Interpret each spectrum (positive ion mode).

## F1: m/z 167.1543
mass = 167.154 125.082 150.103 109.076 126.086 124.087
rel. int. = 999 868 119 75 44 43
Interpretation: Tentative composition C10H19N2+. This spectrum alone may not be enough to confirm it. RT 11.7 min.

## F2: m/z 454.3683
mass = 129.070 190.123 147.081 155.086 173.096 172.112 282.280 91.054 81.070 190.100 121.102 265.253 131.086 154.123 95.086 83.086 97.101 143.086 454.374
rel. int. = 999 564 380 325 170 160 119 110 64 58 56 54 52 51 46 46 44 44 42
annotation = [C10H9+] [C12H16NO+] [C10H11O+] [C12H11+] [C12H13O+] [C12H14N+] - [C7H7+] [C6H9+] - [C9H13+] [C18H33O+] [C10H11+] [C9H16NO+] [C7H11+] [C6H11+] [C7H13+] [C11H11+] -
Interpretation: Tentative composition C30H48NO2+. Confidence 0.75. RT 11.8 min.

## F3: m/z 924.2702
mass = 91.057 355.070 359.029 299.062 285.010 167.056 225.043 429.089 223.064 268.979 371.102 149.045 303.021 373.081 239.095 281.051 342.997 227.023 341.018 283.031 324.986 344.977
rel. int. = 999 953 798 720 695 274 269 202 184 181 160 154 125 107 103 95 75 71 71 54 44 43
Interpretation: Reads as siloxane background ion. Confidence 0.95. RT 11.8 min.

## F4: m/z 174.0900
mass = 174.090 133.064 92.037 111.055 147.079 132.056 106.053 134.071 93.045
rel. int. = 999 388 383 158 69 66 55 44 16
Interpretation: Neutral losses: HCN to 147.079. By mass alone: 134.071 C7H8N3+, 132.056 C7H6N3+. RT 11.9 min.

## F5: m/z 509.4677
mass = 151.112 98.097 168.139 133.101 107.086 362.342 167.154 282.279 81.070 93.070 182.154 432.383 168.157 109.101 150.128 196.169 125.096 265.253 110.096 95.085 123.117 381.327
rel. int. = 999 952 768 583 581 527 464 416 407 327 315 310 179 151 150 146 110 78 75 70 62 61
annotation = [C10H15O+] [C6H12N+] [C10H18NO+] [C10H13+] [C8H11+] [C24H44NO+] [C10H19N2+] [C18H36NO+] [C6H9+] [C7H9+] [C11H20NO+] [C28H50NO2+ (C3H11NO lost)] - [C8H13+] [C10H16N+] [C12H22NO+] [C8H13O+] [C18H33O+] [C7H12N+] [C7H11+] [C9H15+] -
Interpretation: Tentative composition C31H61N2O3+. This ion alone may not settle the call. Confidence 0.87. RT 11.9 min.

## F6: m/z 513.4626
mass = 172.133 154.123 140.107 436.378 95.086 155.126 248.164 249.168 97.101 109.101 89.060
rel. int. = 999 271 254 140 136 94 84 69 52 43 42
annotation = [C9H18NO2+] [C9H16NO+] [C8H14NO+] [C27H50NO3+ (C3H11NO lost)] [C7H11+] - - - [C7H13+] [C8H13+] -
Interpretation: Tentative composition C30H61N2O4+. Confidence 0.67. RT 11.9 min.

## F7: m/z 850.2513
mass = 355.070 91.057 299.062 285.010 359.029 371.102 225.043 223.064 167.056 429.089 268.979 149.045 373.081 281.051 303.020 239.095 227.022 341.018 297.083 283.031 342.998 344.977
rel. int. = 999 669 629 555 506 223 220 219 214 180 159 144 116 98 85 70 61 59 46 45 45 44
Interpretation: Reads as siloxane background ion. Confidence 0.95. RT 12.0 min.

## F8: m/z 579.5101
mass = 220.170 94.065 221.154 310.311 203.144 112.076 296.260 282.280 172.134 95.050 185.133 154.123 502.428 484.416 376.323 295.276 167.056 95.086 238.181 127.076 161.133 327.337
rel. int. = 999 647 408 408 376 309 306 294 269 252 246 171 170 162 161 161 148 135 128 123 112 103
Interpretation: Ranked ion formulas (unconfirmed): C35H67N2O4+ (65% of fragment height). If right, neutral C35H66N2O4, [M+H]+. Assuming C35H67N2O4+: main product ions: 484.416 C32H54NO2+, 327.337 C20H43N2O+, 310.311 C20H40NO+, 238.181 C14H24NO2+, 221.154 C14H21O2+, 220.170 C14H22NO+, 203.144 C14H19O+, 185.133 C14H17+, 172.134 C9H18NO2+, 161.133 C12H17+, 154.123 C9H16NO+, 127.076 C7H11O2+, 112.076 C6H10NO+, 95.086 C7H11+, 95.050 C6H7O+, 94.065 C6H8N+. RT 12.0 min.

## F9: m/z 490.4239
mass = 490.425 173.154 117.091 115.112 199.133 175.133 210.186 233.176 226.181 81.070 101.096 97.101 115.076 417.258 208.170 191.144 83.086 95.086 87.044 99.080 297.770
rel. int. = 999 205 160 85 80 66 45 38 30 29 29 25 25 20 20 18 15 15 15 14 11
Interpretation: By mass alone: 173.154 C10H21O2+, 117.091 C6H13O2+, 115.112 C7H15O+, 115.076 C6H11O2+, 101.096 C6H13O+, 99.080 C6H11O+, 97.101 C7H13+, 87.044 C4H7O2+, 83.086 C6H11+, 81.070 C6H9+. RT 12.0 min.

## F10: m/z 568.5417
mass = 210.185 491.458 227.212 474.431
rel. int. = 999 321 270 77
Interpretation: Ranked ion formulas (unconfirmed): C34H70N3O3+ (91% of fragment height). If right, neutral C34H69N3O3, [M+H]+. Assuming C34H70N3O3+: fragment formulas: 491.458 C31H59N2O2+, 227.212 C13H27N2O+, 210.185 C13H24NO+. RT 12.0 min.

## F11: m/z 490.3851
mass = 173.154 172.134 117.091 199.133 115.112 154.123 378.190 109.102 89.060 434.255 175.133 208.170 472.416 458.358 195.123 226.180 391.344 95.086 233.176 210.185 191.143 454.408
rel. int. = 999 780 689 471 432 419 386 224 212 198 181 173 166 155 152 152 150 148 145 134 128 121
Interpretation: Neutral losses: CH4O to 458.358, HCl to 454.408. By mass alone: 173.154 C10H21O2+, 172.134 C9H18NO2+, 154.123 C9H16NO+, 117.091 C6H13O2+, 115.112 C7H15O+, 109.102 C8H13+, 95.086 C7H11+, 89.060 C4H9O2+. Often a marker: 89.060 (polyethylene glycol unit); isomers are possible. RT 12.1 min.

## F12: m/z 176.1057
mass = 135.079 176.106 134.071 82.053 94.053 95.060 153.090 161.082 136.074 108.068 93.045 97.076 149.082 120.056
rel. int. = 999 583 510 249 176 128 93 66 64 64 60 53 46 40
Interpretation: By mass alone: 161.082 C8H9N4+, 134.071 C7H8N3+. RT 12.1 min.

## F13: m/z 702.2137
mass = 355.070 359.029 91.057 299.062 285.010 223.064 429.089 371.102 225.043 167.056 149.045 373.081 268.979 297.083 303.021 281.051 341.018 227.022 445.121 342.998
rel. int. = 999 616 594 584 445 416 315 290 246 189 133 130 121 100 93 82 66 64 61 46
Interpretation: Reads as siloxane background ion. Confidence 0.95. RT 12.1 min.

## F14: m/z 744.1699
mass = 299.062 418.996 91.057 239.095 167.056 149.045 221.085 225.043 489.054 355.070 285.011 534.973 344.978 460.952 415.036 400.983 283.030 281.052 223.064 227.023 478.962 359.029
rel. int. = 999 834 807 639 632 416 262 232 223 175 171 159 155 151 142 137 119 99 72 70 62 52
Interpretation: Reads as siloxane background ion. Confidence 0.95. RT 12.2 min.

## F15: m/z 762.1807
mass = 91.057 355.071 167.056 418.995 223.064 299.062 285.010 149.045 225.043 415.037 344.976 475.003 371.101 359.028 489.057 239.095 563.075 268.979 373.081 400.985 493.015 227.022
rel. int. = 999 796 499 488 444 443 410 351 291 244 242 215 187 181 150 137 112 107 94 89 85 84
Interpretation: Reads as siloxane background ion. Confidence 0.95. RT 12.2 min.

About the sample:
Source given for the study: environmental samples
Mass spectrometer: Q Exactive
Study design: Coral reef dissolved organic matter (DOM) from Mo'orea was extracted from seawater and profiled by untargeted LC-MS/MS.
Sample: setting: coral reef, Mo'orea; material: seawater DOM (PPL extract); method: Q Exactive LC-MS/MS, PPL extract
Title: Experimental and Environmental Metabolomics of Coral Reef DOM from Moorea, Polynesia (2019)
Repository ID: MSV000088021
